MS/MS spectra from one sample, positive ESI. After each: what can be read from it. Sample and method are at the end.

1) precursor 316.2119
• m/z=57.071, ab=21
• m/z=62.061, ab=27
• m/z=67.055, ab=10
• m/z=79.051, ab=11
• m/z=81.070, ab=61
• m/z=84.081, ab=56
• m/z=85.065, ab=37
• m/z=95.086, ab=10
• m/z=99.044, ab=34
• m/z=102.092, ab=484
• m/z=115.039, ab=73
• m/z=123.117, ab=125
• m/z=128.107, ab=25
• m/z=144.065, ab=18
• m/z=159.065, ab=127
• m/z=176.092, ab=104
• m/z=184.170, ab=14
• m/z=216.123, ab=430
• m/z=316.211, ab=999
Tentatively COC(=O)CCC(=O)OCCN1C(C)(C)CC(O)CC1(C)C (C16H29NO5, [M+H]+). Likely class: Fatty Acyls. Estimated probability 0.61. CE 30.
Ranked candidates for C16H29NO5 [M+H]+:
  COC(=O)CCC(=O)OCCN1C(C)(C)CC(O)CC1(C)C (0.61)
  C=C(CC(=O)OC)OOCCN1C(C)(C)CC(O)CC1(C)C (0.07)
  COC(=O)CCC(=O)OCCN1C(C)(C)CCC(O)C1(C)C (0.05)
  something else (0.27)

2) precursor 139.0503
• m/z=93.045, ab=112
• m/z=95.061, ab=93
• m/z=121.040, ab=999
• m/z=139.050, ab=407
[M+H]+ of C6H6N2O2, probably Urocanic acid, O=C(O)C=Cc1cnc[nH]1. Likely class: Azoles. Estimated probability 0.81. CE 30.
Ranked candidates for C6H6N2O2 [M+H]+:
  Urocanic acid, O=C(O)C=Cc1cnc[nH]1 (0.81)
  something else (0.19)

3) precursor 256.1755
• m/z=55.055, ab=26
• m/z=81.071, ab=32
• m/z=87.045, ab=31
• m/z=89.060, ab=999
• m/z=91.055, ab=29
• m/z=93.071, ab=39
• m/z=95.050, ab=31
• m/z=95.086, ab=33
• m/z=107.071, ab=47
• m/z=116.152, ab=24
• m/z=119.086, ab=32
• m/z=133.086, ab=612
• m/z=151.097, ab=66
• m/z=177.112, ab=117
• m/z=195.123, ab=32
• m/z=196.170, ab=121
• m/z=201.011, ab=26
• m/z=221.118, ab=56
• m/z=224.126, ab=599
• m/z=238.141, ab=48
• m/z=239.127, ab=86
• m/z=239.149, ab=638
[M+NH4]+ of C10H22O6, probably pentaethylene glycol, OCCOCCOCCOCCOCCO. Likely class: Organooxygen compounds. Estimated probability 0.87. CE 30.
Ranked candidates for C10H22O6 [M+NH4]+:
  pentaethylene glycol, OCCOCCOCCOCCOCCO (0.87)
  something else (0.13)

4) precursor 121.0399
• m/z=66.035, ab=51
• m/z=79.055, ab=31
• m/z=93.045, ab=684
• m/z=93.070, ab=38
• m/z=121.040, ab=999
Likely formula C6H4N2O ([M+H]+, ion C6H5N2O+). Estimated probability 0.85. CE 30.

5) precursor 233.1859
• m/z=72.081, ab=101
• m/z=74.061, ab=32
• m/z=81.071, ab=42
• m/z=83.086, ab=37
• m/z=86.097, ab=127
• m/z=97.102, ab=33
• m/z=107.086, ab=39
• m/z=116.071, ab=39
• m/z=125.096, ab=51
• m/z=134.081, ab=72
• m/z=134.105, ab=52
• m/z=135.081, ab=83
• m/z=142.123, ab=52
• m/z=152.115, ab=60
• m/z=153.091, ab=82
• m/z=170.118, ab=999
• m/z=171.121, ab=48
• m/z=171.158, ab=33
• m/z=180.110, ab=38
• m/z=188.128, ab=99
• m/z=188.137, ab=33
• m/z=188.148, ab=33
Likely formula C11H21NO3 ([M+NH4]+, ion C11H25N2O3+). Estimated probability 0.80. CE 30.
Ranked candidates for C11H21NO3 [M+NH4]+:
  ethyl 9-amino-9-oxononanoate, CCOC(=O)CCCCCCCC(N)=O (0.41)
  CN(C)C(=O)CCCCCCCC(=O)O (in silico) (0.03)
  something else (0.56)

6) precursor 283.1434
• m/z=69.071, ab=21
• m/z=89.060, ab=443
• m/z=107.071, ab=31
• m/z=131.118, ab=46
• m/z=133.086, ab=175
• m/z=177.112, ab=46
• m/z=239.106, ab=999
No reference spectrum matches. Formula: undetermined. Fragments with one fitting formula: 133.086 C6H13O3+, 89.060 C4H9O2+. Often a marker: 133.086 (polyethylene glycol unit), 89.060 (polyethylene glycol unit); isomers are possible. CE 30.

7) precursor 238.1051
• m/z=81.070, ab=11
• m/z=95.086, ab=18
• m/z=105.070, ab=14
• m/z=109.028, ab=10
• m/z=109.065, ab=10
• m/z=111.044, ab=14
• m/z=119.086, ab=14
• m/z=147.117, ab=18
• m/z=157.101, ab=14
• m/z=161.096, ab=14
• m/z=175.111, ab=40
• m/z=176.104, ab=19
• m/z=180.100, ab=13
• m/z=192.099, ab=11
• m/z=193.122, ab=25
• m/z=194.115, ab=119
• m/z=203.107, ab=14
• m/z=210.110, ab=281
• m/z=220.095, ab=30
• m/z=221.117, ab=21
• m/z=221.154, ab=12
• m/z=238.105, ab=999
Likely formula C10H17NO4 ([M+Na]+, ion C10H17NNaO4+). Estimated probability 0.76. CE 30.

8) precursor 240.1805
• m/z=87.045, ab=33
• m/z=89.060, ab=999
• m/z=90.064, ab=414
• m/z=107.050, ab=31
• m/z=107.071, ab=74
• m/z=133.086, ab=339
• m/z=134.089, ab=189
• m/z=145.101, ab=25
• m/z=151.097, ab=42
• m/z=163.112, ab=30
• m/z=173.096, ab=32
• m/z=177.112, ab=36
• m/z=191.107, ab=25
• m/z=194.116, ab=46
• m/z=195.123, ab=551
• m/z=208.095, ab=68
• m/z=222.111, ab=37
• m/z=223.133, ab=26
[M+NH4]+ of C10H22O5, probably 3,6,9,12-Tetraoxatetradecan-1-ol, CCOCCOCCOCCOCCO. Likely class: Organooxygen compounds. Estimated probability 0.74. CE 30.
Ranked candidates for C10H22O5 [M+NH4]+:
  3,6,9,12-Tetraoxatetradecan-1-ol, CCOCCOCCOCCOCCO (0.74)
  something else (0.26)
